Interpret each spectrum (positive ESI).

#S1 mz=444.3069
57.071 <5> C4H9+
74.097 <52> C4H12N+
114.092 <100> C6H12NO+
132.102 <7> C6H14NO2+
240.123 <19> C12H18NO4+
371.217 <11>
Annotation?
Ion C22H42N3O6+, likely [M+H]+ of C22H41N3O6; structure open. A better scan would help confirm this. tR 3.6 min.

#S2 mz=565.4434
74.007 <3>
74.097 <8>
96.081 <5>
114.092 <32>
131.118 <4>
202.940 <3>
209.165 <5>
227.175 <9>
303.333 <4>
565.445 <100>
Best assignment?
Small ions: 131.118 C6H15N2O+, 114.092 C6H12NO+, 96.081 C6H10N+, 74.097 C4H12N+. No formula scored well. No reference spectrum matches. tR 3.5 min.

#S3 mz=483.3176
74.097 <28> C4H12N+
96.081 <7> C6H10N+
97.065 <4> C6H9O+
100.076 <6> C5H10NO+
111.044 <4> C6H7O2+
114.092 <100> C6H12NO+
128.071 <13> C6H10NO2+
208.133 <8>
217.912 <13>
227.175 <11> C12H23N2O2+
240.122 <4>
241.154 <10>
243.170 <4> C12H23N2O3+
303.332 <5>
483.317 <4> C24H43N4O6+ (precursor)
What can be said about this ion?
Composition C24H43N4O6+; not identified further. A better scan would help confirm this. tR 3.5 min.

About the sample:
Source given for the study: environmental samples
Mass spectrometer: Q Exactive
Material: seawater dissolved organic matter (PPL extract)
Method: LC-MS/MS positive mode, Q Exactive
Setting: CTD cast seawater
Data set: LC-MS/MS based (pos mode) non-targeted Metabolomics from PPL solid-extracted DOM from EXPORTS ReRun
